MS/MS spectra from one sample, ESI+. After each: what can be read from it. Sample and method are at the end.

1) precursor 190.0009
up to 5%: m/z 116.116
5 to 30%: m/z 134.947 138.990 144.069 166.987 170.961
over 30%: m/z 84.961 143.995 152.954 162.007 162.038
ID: Best ion formula, uncertain: C5H5ClN3O3+. Observed at 80 s.

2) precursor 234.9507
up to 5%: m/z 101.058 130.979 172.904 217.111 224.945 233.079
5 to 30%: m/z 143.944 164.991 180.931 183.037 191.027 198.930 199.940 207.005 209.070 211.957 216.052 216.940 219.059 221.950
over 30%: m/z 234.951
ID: Likely inorganic or metal-containing ion. A better scan would help confirm this. Confidence 0.77. Observed at 81 s.

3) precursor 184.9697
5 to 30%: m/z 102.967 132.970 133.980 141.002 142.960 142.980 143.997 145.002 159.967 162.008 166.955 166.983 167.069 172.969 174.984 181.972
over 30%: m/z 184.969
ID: Likely inorganic or metal-containing ion. A better scan would help confirm this. Confidence 0.78. Observed at 78 s.

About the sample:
Species: Homo sapiens
MS platform: maXis
Extract: ethanol-water 1:1
Clinical group: healthy
Method: C18 reverse phase, ESI positive, maXis
Material: facial skin swab
Title: Shiseido skin samples
Repository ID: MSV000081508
